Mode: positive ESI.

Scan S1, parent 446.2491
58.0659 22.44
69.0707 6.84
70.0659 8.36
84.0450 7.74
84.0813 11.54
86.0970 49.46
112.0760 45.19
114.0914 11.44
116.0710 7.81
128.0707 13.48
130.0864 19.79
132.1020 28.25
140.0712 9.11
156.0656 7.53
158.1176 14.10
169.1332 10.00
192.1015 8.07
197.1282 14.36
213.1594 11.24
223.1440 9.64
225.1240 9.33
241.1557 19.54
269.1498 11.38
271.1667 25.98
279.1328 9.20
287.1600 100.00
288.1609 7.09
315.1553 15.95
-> C20H36N3O8+; most likely C20H35N3O8 as [M+H]+. No structure assigned. Estimated probability 0.74. Retention 3.8 min.
Fragment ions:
- 58.0659 C3H8N+
- 69.0707 C5H9+
- 70.0659 C4H8N+
- 84.0450 C4H6NO+
- 84.0813 C5H10N+
- 86.0970 C5H12N+
- 112.0760 C6H10NO+
- 114.0914 C6H12NO+
- 116.0710 C5H10NO2+
- 128.0707 C6H10NO2+
- 130.0864 C6H12NO2+
- 132.1020 C6H14NO2+
- 140.0712 C7H10NO2+
- 156.0656 C7H10NO3+
- 158.1176 C8H16NO2+
- 169.1332 C9H17N2O+
- 192.1015 C11H14NO2+
- 197.1282 C10H17N2O2+
- 213.1594 C11H21N2O2+
- 223.1440 C12H19N2O2+
- 225.1240 C11H17N2O3+
- 241.1557 C12H21N2O3+
- 269.1498 C13H21N2O4+ loss of C7H15NO4
- 271.1667 C13H23N2O4+ loss of C7H13NO4
- 287.1600 C13H23N2O5+ loss of C7H13NO3
- 315.1553 C14H23N2O6+ loss of C6H13NO2

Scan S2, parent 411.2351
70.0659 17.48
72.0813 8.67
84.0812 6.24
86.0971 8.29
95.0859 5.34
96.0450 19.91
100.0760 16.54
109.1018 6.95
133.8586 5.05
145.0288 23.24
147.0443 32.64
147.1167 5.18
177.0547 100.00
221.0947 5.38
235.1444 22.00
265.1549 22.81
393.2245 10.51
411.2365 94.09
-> By mass alone: 147.1167 C11H15+, 109.1018 C8H13+, 100.0760 C5H10NO+, 96.0450 C5H6NO+, 95.0859 C7H11+, 86.0971 C5H12N+, 84.0812 C5H10N+, 72.0813 C4H10N+, 70.0659 C4H8N+. No formula scored well. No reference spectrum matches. Retention 3.8 min.

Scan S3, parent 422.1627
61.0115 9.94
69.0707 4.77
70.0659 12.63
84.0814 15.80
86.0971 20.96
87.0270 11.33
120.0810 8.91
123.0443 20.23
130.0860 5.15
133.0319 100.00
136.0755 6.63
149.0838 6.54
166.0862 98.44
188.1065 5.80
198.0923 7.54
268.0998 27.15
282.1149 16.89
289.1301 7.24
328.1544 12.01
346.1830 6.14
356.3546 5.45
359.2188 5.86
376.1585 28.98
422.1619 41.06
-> Precursor loses CH2O2 to 376.1585. Tentative formulas, best first: C21H28NO6S+, score 0.64. Top candidate: [M+H]+ of C21H27NO6S. Assuming C21H28NO6S+: fragment formulas: 376.1585 C20H26NO4S+, 328.1544 C19H22NO4+, 268.0998 C13H18NO3S+, 198.0923 C13H12NO+, 188.1065 C12H14NO+, 166.0862 C9H12NO2+, 136.0755 C8H10NO+, 133.0319 C5H9O2S+, 130.0860 C6H12NO2+, 123.0443 C7H7O2+, 120.0810 C8H10N+, 87.0270 C4H7S+, 86.0971 C5H12N+, 84.0814 C5H10N+, 70.0659 C4H8N+, 69.0707 C5H9+, 61.0115 C2H5S+. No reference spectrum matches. Retention 3.9 min.

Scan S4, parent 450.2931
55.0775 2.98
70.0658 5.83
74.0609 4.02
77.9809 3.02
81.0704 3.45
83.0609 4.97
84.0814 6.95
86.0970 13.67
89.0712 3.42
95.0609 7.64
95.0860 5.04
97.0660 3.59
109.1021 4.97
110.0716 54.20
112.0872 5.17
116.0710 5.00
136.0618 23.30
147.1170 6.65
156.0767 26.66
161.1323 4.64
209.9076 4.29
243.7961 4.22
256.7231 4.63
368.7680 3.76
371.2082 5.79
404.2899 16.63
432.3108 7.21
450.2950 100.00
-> Precursor loses CH2O2 to 404.2899. By mass alone: 161.1323 C12H17+, 156.0767 C6H10N3O2+, 147.1170 C11H15+, 136.0618 C5H6N5+, 116.0710 C5H10NO2+, 112.0872 C5H10N3+, 110.0716 C5H8N3+, 95.0860 C7H11+, 95.0609 C5H7N2+, 89.0712 C3H9N2O+, 86.0970 C5H12N+, 84.0814 C5H10N+, 83.0609 C4H7N2+, 81.0704 C6H9+, 70.0658 C4H8N+. No formula scored well. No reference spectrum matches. Retention 3.9 min.

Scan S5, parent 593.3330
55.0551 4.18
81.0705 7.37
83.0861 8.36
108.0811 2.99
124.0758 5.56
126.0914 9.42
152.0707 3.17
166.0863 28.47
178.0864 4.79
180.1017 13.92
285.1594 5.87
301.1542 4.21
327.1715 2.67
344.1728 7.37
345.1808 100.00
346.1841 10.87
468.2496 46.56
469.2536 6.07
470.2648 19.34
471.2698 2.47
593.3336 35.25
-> Tentatively Urobilinogen, CCC1=C(C)C(Cc2[nH]c(Cc3[nH]c(CC4NC(=O)C(C)=C4CC)c(C)c3CCC(=O)O)c(CCC(=O)O)c2C)NC1=O (C33H44N4O6, [M+H]+). Estimated probability 0.54. Retention 3.8 min.
Fragment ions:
- 55.0551 C4H7+
- 81.0705 C6H9+
- 83.0861 C6H11+
- 124.0758 C7H10NO+
- 126.0914 C7H12NO+
- 166.0863 C9H12NO2+
- 178.0864 C10H12NO2+
- 180.1017 C10H14NO2+
- 285.1594 C17H21N2O2+
- 301.1542 C17H21N2O3+
- 345.1808 C19H25N2O4+
- 468.2496 C26H34N3O5+ loss of C7H11NO
- 470.2648 C26H36N3O5+ loss of C7H9NO
- 593.3336 C33H45N4O6+ (precursor)
Candidates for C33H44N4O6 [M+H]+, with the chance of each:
- Urobilinogen, CCC1=C(C)C(Cc2[nH]c(Cc3[nH]c(CC4NC(=O)C(C)=C4CC)c(C)c3CCC(=O)O)c(CCC(=O)O)c2C)NC1=O: 54%
- not listed: 46%

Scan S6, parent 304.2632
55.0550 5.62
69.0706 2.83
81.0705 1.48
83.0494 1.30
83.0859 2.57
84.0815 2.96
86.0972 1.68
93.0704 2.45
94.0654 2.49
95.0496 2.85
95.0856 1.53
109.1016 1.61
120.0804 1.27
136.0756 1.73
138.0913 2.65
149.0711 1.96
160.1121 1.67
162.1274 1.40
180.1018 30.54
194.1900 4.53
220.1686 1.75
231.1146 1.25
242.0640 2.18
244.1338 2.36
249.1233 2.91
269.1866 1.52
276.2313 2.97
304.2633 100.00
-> Ion formula probably C20H34NO+. A better scan would help confirm this. Retention 3.8 min.

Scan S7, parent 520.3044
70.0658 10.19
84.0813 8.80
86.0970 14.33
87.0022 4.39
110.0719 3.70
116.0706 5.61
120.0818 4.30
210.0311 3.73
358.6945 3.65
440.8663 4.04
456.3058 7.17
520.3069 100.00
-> Ion formula probably C27H47NNaO5S+. A better scan would help confirm this. Estimated probability 0.75. Retention 3.9 min.
Fragment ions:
- 70.0658 C4H8N+
- 84.0813 C5H10N+
- 86.0970 C5H12N+
- 116.0706 C5H10NO2+
- 120.0818 C8H10N+
- 520.3069 C27H47NNaO5S+ (precursor)

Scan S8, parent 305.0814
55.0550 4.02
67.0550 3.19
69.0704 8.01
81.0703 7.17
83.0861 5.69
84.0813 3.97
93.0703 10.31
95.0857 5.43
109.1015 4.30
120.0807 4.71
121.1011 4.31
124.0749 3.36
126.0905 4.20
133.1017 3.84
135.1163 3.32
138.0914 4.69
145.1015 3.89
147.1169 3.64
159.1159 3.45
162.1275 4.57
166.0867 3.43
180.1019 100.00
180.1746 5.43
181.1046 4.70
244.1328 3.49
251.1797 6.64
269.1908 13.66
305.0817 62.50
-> Ion formula probably C14H18NaO4S+. Another ion of the same compound would help confirm this. Retention 3.8 min.

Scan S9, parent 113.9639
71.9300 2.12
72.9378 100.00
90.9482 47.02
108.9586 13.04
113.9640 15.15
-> Likely iron adduct ion: FeC2H4NO+. Estimated probability 0.97. Retention 3.8 min.

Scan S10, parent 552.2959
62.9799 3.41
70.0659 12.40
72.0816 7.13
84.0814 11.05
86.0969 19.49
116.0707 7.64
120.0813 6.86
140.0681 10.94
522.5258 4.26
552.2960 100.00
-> By mass alone: 120.0813 C8H10N+, 116.0707 C5H10NO2+, 86.0969 C5H12N+, 84.0814 C5H10N+, 72.0816 C4H10N+, 70.0659 C4H8N+. Tentative formulas, best first: C27H47NNaO7S+, score 0.27. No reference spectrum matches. Retention 3.7 min.

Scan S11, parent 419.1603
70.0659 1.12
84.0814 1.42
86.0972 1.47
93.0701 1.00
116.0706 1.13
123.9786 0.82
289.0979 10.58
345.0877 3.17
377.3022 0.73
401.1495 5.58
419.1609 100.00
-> C19H28N2NaO5S+; most likely C19H28N2O5S as [M+Na]+. No structure assigned. A better scan would help confirm this. Estimated probability 0.89. Retention 3.9 min.
Fragment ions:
- 70.0659 C4H8N+
- 84.0814 C5H10N+
- 86.0972 C5H12N+
- 93.0701 C7H9+
- 116.0706 C5H10NO2+
- 289.0979 C13H18N2NaO2S+ loss of C6H10O3
- 345.0877 C15H18N2NaO4S+ loss of C4H10O
- 419.1609 C19H28N2NaO5S+ (precursor)
Candidates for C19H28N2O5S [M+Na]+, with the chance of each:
- CC(C)(CO)C(O)C(=O)NCCC(=O)NCCSC(=O)Cc1ccccc1 (in silico): 17%
- not listed: 83%

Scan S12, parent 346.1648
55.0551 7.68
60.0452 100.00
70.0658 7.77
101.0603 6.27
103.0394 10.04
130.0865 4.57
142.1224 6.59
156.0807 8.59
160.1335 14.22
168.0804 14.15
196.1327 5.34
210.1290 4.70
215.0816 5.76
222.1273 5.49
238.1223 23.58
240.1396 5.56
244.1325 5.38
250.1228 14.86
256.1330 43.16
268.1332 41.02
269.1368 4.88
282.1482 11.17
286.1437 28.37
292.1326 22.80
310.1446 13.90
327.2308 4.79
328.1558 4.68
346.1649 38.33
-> C19H24NO5+; most likely C19H23NO5 as [M+H]+. No structure assigned. Estimated probability 0.71. Retention 3.8 min.
Fragment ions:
- 55.0551 C4H7+
- 60.0452 C2H6NO+
- 70.0658 C4H8N+
- 101.0603 C5H9O2+
- 103.0394 C4H7O3+
- 130.0865 C6H12NO2+
- 142.1224 C8H16NO+
- 156.0807 C11H10N+ loss of C8H14O5
- 160.1335 C8H18NO2+ loss of C11H6O3
- 168.0804 C12H10N+ loss of C7H14O5
- 196.1327 C11H18NO2+ loss of C8H6O3
- 210.1290 C15H16N+ loss of C4H8O5
- 222.1273 C16H16N+ loss of C3H8O5
- 238.1223 C16H16NO+ loss of C3H8O4
- 240.1396 C16H18NO+ loss of C3H6O4
- 250.1228 C17H16NO+ loss of C2H8O4
- 256.1330 C16H18NO2+ loss of C3H6O3
- 268.1332 C17H18NO2+ loss of C2H6O3
- 286.1437 C17H20NO3+ loss of C2H4O2
- 292.1326 C19H18NO2+ loss of 3 H2O
- 310.1446 C19H20NO3+ loss of 2 H2O
- 328.1558 C19H22NO4+ loss of H2O
- 346.1649 C19H24NO5+ (precursor)

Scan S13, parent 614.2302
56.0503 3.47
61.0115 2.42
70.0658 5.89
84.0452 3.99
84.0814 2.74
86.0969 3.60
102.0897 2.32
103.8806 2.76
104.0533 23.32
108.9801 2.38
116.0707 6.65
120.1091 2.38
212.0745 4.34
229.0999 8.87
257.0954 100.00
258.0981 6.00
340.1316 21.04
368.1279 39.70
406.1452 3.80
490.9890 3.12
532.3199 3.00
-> By mass alone: 116.0707 C5H10NO2+, 70.0658 C4H8N+. No formula scored well. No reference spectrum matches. Retention 3.9 min.

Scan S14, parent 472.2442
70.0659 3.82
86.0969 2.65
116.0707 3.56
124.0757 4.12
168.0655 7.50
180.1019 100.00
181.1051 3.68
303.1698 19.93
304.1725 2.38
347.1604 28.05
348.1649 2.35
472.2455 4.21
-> Ion formula probably C25H34N3O6+. This spectrum alone may not be enough to confirm it. Estimated probability 0.67. Retention 3.8 min.
Fragment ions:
- 124.0757 C7H10NO+
- 168.0655 C8H10NO3+
- 180.1019 C10H14NO2+
- 303.1698 C17H23N2O3+ loss of C8H11NO3
- 347.1604 C18H23N2O5+ loss of C7H11NO
- 472.2455 C25H34N3O6+ (precursor)
Candidates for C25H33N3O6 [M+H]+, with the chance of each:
- O=C(C=Cc1ccc(O)c(O)c1)NCCCCNCCCNC(=O)CCc1ccc(O)c(O)c1: 12%
- NCCCCN(CCCNC(=O)CCc1ccc(O)c(O)c1)C(=O)C=Cc1ccc(O)c(O)c1 (in silico): 3%
- not listed: 85%

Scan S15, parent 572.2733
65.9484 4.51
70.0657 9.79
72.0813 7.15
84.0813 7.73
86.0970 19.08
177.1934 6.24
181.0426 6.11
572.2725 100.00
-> By mass alone: 86.0970 C5H12N+, 84.0813 C5H10N+, 72.0813 C4H10N+, 70.0657 C4H8N+. No formula scored well. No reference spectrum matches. Retention 3.9 min.

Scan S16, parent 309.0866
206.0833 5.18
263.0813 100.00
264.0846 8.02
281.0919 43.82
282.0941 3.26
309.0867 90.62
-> [M+H]+ of C17H12N2O4, probably Flazin, O=C(O)c1cc2c([nH]c3ccccc32)c(-c2ccc(CO)o2)n1. Estimated probability 0.75. Retention 3.8 min.
Fragment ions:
- 263.0813 C16H11N2O2+ loss of CH2O2
- 281.0919 C16H13N2O3+ loss of CO
- 309.0867 C17H13N2O4+ (precursor)
Candidates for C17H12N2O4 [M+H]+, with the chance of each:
- Flazin, O=C(O)c1cc2c([nH]c3ccccc32)c(-c2ccc(CO)o2)n1: 75%
- not listed: 25%

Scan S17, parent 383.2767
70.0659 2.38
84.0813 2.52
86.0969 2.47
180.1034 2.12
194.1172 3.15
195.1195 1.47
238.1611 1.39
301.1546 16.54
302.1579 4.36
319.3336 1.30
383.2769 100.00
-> By mass alone: 86.0969 C5H12N+, 84.0813 C5H10N+, 70.0659 C4H8N+. No formula scored well. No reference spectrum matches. Retention 3.7 min.

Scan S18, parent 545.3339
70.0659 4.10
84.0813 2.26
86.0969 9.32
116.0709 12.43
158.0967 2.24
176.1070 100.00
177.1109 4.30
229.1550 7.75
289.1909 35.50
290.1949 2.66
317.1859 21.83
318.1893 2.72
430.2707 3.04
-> C29H45N4O6+; most likely C29H44N4O6 as [M+H]+. No structure assigned. Estimated probability 0.79. Retention 3.8 min.
Fragment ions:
- 70.0659 C4H8N+
- 86.0969 C5H12N+
- 116.0709 C5H10NO2+
- 176.1070 C11H14NO+
- 229.1550 C11H21N2O3+
- 289.1909 C17H25N2O2+
- 317.1859 C18H25N2O3+

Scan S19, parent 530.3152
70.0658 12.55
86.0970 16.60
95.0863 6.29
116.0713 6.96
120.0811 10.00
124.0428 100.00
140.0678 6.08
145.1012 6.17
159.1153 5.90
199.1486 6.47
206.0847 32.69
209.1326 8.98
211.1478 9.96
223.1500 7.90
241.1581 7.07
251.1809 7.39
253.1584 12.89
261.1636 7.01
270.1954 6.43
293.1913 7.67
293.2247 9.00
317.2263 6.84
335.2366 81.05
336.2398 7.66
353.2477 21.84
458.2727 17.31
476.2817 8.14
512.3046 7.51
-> By mass alone: 145.1012 C11H13+, 120.0811 C8H10N+, 116.0713 C5H10NO2+, 95.0863 C7H11+, 86.0970 C5H12N+, 70.0658 C4H8N+. No formula scored well. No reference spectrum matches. Retention 3.7 min.

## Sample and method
Sample origin: Rattus norvegicus
Mass spectrometer: Q Exactive
Time: time point 1
Method: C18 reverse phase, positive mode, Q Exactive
Latitude and longitude as deposited: 42.06 N, 87.67 W
Strain: Sprague Dawley
Material: feces
Extract: methanol-water methanol-water (1:1)
Treatment: prebiotic diet (GOS and polydextrose)
Data set: ONR Primary - Stool and Plasma
